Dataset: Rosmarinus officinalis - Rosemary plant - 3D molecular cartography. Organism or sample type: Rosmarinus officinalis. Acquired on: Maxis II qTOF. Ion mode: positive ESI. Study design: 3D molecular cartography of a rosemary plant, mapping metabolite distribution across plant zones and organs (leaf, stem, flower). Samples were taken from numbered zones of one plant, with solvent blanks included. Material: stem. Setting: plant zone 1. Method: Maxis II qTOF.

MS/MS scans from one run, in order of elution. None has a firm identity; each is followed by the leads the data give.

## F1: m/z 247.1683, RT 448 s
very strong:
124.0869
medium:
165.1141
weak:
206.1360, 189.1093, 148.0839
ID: Best ion formula, uncertain: C16H23O2+.

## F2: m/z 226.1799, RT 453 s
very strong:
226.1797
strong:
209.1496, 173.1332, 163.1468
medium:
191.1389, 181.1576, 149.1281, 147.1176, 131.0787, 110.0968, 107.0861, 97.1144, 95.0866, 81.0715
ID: Ion formula C13H24NO2+; adduct and structure open. This scan alone may not settle the call.

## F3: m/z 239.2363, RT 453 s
very strong:
95.0853 [C7H11+]
strong:
111.1150, 83.0869, 71.0865 [C5H11+]
medium:
221.2210, 151.1482 [C11H19+ (loss of C5H12O)], 123.1171 [C9H15+], 109.1217, 109.1005 [C8H13+], 99.1150, 97.1007 [C7H13+], 81.0704 [C6H9+]
weak:
107.0868, 91.0584
ID: Ion formula C16H31O+; adduct and structure open. This scan alone may not settle the call.
Possible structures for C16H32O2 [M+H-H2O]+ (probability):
- Palmitic acid, CCCCCCCCCCCCCCCC(=O)O (25%)
- other (75%)

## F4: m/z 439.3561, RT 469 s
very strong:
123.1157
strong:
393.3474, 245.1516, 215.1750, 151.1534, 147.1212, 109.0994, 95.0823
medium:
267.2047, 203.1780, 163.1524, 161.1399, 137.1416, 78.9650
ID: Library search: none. No confident formula. Neutral losses: CH2O2 to 393.3474. Fragments with one fitting formula: 161.1399 C6H17N4O+.

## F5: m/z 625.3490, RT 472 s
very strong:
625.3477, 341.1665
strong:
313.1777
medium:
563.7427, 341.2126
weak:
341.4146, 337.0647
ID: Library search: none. Candidate ion formulas, none certain: C33H54O9P+ 0.09.

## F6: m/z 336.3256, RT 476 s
very strong:
336.3233 [precursor], 319.2989 [C22H39O+ (loss of NH3)]
strong:
301.2903 [C22H37+ (loss of H2O + NH3)]
medium:
320.2995, 226.2196, 210.1828, 205.1978, 165.1876, 165.1544, 149.1307, 135.1155 [C10H15+], 111.0795 [C7H11O+], 83.0840 [C6H11+], 70.0644 [C4H8N+]
ID: Best ion formula, uncertain: C22H42NO+.

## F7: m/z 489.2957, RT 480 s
very strong:
353.1725
strong:
489.2953 [precursor]
medium:
371.1821, 355.1904 [C22H27O4+], 307.1680, 93.0708 [C7H9+]
weak:
371.2108, 356.1868, 353.2365, 325.1709, 279.0778
ID: Ion C30H42NaO4+, likely [M+Na]+ of C30H42O4; structure open. This ion alone may not settle the call.

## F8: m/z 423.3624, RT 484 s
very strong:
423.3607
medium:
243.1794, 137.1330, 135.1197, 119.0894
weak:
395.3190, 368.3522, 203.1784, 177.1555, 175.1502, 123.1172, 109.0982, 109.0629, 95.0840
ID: Ion formula C30H47O+; adduct and structure open.

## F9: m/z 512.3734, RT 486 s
very strong:
331.1896 [C20H27O4+]
medium:
285.1769, 275.1273 [C16H19O4+], 267.1747 [C19H23O+], 257.1595, 217.1103 [C13H15NO2+•], 215.1084, 207.0992, 189.1122 [C9H17O4+], 165.0858, 137.1301
weak:
427.1164, 331.2403, 303.1906
ID: Best ion formula, uncertain: C32H50NO4+. This scan alone may not settle the call.

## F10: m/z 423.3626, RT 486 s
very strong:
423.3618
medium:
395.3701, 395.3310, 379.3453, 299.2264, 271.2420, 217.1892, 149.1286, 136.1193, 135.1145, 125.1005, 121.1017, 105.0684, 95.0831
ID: Best ion formula, uncertain: C30H47O+. Much of the strong signal is not assigned to this ion.

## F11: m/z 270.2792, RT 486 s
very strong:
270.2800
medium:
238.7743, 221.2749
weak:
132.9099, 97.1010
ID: Best ion formula, uncertain: C17H36NO+.

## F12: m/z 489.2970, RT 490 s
very strong:
353.1711
medium:
489.2980 [precursor], 371.1820, 307.1644 [C19H24NaO2+]
weak:
309.1804 [C19H26NaO2+]
ID: Ion C30H42NaO4+, likely [M+Na]+ of C30H42O4; structure open. This ion alone may not settle the call.

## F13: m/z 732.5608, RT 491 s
very strong:
552.4926 [C34H66NO4+]
strong:
570.5218 [C38H68NO2+], 262.2529 [C18H32N+]
medium:
571.5019
weak:
572.3808, 571.6296, 571.2161, 571.1164, 568.4590 [C33H62NO6+], 280.2617
ID: Likely the lipid HexCer 34:1;O4 (C40H77NO10, [M+H]+).

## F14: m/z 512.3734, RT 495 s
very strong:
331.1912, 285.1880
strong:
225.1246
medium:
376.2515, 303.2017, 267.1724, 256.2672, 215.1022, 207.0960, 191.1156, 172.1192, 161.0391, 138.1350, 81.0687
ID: Best ion formula, uncertain: C32H50NO4+. This scan alone may not settle the call. Much of the strong signal is not assigned to this ion.

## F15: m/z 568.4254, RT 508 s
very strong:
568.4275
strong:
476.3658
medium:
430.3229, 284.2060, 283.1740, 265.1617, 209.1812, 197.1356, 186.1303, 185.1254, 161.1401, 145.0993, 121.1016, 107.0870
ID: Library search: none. No confident formula. Fragments with one fitting formula: 161.1401 C6H17N4O+, 121.1016 C9H13+.
